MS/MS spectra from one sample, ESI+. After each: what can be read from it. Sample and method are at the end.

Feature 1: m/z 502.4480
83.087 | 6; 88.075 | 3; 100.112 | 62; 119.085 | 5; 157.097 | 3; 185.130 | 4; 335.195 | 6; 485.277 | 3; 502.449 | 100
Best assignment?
Low-mass fragments fit 119.085 C9H11+, 100.112 C6H14N+. Ranked ion formulas (unconfirmed): C29H60NO5+ (49% of fragment height). It comes off at 3.4 min.

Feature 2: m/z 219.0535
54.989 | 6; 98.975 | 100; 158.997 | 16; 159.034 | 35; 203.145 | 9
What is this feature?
Likely metal adduct ion. Confidence 0.60. It comes off at 3.5 min.

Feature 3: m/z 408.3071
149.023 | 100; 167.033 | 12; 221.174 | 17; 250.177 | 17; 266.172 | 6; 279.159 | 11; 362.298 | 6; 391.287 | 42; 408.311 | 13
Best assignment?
C24H42NO4+; most likely C24H38O4 as [M+NH4]+. No structure assigned. Class: Benzene and substituted derivatives. Confidence 0.87. It comes off at 3.3 min.
Annotated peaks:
149.023 C8H5O3+
167.033 C8H7O4+
221.174 C11H25O4+
279.159 C16H23O4+
391.287 C24H39O4+
408.311 C24H42NO4+ precursor
Structure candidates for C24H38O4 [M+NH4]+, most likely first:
0.30 Bis(2-ethylhexyl) terephthalate, CCCCC(CC)COC(=O)c1ccc(C(=O)OCC(CC)CCCC)cc1
0.09 bis(2-ethylhexyl) benzene-1,3-dicarboxylate, CCCCC(CC)COC(=O)c1cccc(C(=O)OCC(CC)CCCC)c1
0.06 dioctyl benzene-1,4-dicarboxylate, CCCCCCCCOC(=O)c1ccc(C(=O)OCCCCCCCC)cc1
0.04 bis(6-methylheptyl) benzene-1,3-dicarboxylate, CC(C)CCCCCOC(=O)c1cccc(C(=O)OCCCCCC(C)C)c1
0.04 dioctyl benzene-1,3-dicarboxylate, CCCCCCCCOC(=O)c1cccc(C(=O)OCCCCCCCC)c1
0.47 not listed

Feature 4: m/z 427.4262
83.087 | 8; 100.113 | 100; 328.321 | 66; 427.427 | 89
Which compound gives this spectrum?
Ranked ion formulas (unconfirmed): C26H55N2O2+ (73% of fragment height). Top candidate: [M+H]+ of C26H54N2O2. Assuming C26H55N2O2+: fragment formulas: 328.321 C20H42NO2+, 100.113 C6H14N+, 83.087 C6H11+. It comes off at 3.2 min.

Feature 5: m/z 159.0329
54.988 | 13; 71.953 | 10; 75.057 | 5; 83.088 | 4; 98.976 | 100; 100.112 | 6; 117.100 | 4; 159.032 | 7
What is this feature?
Likely inorganic or metal-containing ion. Confidence 0.80. It comes off at 3.4 min.

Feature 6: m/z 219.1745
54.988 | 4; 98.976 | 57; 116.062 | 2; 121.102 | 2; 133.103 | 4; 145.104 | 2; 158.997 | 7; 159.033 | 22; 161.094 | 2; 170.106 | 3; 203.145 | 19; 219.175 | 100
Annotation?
Composition C15H23O+; not identified further. This scan alone may not settle the call. It comes off at 3.2 min.

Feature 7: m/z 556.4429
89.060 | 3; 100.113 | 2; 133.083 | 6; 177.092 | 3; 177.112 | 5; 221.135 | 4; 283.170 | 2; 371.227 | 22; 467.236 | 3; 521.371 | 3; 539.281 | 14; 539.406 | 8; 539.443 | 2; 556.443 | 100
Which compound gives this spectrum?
Tentatively Octaethylene glycol monododecyl ether, CCCCCCCCCCCCOCCOCCOCCOCCOCCOCCOCCOCCO or a related isomer (C28H58O9, [M+NH4]+). It comes off at 3.5 min.

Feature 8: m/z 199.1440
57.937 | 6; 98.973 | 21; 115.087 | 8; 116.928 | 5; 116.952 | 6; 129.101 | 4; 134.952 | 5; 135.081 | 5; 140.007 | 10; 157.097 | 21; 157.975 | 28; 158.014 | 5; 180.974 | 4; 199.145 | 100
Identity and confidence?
Tentative composition C10H19N2O2+. The call may need more than this one scan. It comes off at 3.5 min.

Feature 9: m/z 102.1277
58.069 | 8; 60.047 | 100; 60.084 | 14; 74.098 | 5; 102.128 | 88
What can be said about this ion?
Tentative composition C6H16N+. It comes off at 3.5 min.

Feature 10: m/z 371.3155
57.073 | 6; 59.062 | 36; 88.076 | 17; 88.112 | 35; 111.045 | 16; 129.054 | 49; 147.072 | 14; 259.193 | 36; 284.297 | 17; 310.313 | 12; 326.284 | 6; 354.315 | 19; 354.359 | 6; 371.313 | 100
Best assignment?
C22H43O4+; most likely C22H42O4 as [M+H]+. No structure assigned. It comes off at 3.4 min.

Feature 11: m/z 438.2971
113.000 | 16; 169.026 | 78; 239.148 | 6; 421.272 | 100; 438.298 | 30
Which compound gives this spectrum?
Neutral losses: NH3 to 421.272. Ranked ion formulas (unconfirmed): C21H45NO6P+ (83% of fragment height). Assuming C21H45NO6P+: peaks explained: 421.272 C21H42O6P+, 169.026 C4H10O5P+, 113.000 CH6O4P+. It comes off at 3.3 min.

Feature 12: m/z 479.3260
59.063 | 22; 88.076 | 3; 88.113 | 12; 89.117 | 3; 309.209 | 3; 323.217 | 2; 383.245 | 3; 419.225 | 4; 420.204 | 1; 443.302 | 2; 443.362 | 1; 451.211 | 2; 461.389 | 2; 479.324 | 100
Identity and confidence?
Low-mass fragments fit 88.113 C5H14N+, 88.076 C4H10NO+. It comes off at 3.2 min.

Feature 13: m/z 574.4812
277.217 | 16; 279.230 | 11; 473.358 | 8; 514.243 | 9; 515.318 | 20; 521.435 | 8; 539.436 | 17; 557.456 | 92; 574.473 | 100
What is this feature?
Neutral losses: NH3 to 557.456. Ranked ion formulas (unconfirmed): C36H64NO4+ (64% of fragment height); C31H64N3O6+ (64% of fragment height); C34H65NNaO4+ (70% of fragment height). Top candidate: [M+NH4]+ of C36H60O4. Assuming C36H64NO4+: peaks explained: 557.456 C36H61O4+, 521.435 C36H57O2+, 279.230 C18H31O2+, 277.217 C18H29O2+. It comes off at 3.3 min.

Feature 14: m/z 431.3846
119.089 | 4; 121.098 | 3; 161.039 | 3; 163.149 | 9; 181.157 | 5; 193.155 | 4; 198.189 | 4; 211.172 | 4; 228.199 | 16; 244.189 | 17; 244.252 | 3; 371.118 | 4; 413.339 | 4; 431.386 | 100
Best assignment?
Low-mass fragments fit 163.149 C12H19+. It comes off at 3.3 min.

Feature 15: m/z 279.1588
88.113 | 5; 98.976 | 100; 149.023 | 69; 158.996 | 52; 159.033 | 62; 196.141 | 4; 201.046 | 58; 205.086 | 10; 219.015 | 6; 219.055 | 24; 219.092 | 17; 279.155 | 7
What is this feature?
Tentative composition C16H23O4+. May be an in-source fragment. Some main peaks are unassigned, so the spectrum may be mixed. It comes off at 3.4 min.

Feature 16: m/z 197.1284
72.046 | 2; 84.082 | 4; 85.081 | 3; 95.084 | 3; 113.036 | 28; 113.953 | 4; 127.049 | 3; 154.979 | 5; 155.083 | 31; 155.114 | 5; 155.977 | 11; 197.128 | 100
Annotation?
Tentative composition C10H17N2O2+. This scan alone may not settle the call. It comes off at 3.4 min.

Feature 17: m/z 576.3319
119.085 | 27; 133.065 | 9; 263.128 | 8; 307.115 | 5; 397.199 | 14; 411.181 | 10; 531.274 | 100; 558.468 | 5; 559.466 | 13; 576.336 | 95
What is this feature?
Neutral losses: C2H7N to 531.274. Ranked ion formulas (unconfirmed): C35H46NO6+ (66% of fragment height). It comes off at 3.5 min.

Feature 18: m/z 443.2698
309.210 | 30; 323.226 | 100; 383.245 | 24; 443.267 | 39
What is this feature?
Ranked ion formulas (unconfirmed): C21H39N4O4S+ (100% of fragment height). It comes off at 3.1 min.

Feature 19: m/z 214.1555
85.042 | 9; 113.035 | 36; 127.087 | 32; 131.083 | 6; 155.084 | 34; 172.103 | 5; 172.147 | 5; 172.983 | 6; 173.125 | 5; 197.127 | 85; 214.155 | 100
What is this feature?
Tentative composition C10H20N3O2+. This scan alone may not settle the call. It comes off at 3.5 min.

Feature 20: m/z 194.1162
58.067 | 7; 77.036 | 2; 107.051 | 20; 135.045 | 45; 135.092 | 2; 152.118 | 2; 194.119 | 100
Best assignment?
Tentative composition C11H16NO2+. This scan alone may not settle the call. Confidence 0.83. It comes off at 3.2 min.
Annotated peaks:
135.045 C8H7O2+
194.119 C11H16NO2+ precursor

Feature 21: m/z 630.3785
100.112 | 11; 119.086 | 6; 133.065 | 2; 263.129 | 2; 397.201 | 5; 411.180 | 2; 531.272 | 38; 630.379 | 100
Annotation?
Low-mass fragments fit 119.086 C9H11+, 100.112 C6H14N+. Ranked ion formulas (unconfirmed): C32H57NO9P+ (100% of fragment height); C39H52NO6+ (94% of fragment height). It comes off at 3.5 min.

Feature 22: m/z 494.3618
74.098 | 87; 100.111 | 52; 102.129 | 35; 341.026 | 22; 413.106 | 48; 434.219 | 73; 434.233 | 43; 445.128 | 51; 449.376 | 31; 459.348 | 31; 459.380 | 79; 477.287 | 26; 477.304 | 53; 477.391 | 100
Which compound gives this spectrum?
Tentative composition C25H53NO6P+. The call may need more than this one scan. It comes off at 3.3 min.

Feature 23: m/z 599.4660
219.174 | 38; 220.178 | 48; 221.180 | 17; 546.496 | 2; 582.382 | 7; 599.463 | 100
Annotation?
Tentative composition C36H64NaO5+. This ion alone may not settle the call. It comes off at 3.2 min.

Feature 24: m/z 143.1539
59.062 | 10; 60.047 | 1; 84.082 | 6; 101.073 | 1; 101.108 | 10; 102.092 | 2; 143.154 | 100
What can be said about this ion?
C8H19N2+; most likely C8H18N2 as [M+H]+. No structure assigned. Class: Organonitrogen compounds. Confidence 0.87. It comes off at 3.3 min.
Annotated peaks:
84.082 C5H10N+
101.108 C5H13N2+
143.154 C8H19N2+ precursor
Structure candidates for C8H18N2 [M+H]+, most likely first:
0.06 N,N'-di(propan-2-yl)ethene-1,2-diamine, CC(C)NC=CNC(C)C
0.06 N,N'-di(propan-2-yl)ethanimidamide, CC(=NC(C)C)NC(C)C
0.88 not listed

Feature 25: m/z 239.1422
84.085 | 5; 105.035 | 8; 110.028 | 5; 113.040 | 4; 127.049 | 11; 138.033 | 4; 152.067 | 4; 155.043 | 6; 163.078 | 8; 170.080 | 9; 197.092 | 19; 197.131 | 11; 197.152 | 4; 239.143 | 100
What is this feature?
Neutral losses: C2H2O to 197.131. Low-mass fragments fit 113.040 C9H5+. It comes off at 3.4 min.

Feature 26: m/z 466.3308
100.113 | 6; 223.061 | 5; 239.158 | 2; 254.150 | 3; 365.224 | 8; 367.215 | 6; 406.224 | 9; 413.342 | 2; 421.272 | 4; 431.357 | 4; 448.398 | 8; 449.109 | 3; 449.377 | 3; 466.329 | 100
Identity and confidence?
Neutral losses: C2H7N to 421.272. Low-mass fragments fit 100.113 C6H14N+. It comes off at 3.3 min.

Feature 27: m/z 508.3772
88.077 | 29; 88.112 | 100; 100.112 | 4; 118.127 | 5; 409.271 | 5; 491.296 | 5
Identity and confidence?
Low-mass fragments fit 88.112 C5H14N+, 88.077 C4H10NO+. It comes off at 3.3 min.

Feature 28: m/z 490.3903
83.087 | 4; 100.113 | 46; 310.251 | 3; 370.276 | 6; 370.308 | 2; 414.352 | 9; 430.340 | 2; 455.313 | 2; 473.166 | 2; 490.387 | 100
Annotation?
C30H52NO4+; most likely C30H51NO4 as [M+H]+. No structure assigned. Class: Steroids and steroid derivatives. This scan alone may not settle the call. Confidence 0.83. It comes off at 3.1 min.
Annotated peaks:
83.087 C6H11+
100.113 C6H14N+
490.387 C30H52NO4+ precursor

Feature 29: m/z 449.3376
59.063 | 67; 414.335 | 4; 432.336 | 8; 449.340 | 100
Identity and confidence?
Composition C26H45N2O4+; not identified further. This ion alone may not settle the call. It comes off at 3.3 min.

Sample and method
Species: Homo sapiens
Method: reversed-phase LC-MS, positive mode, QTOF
Clinical group: scleroderma with PAH
Material: plasma
Treatment: rest
Dataset: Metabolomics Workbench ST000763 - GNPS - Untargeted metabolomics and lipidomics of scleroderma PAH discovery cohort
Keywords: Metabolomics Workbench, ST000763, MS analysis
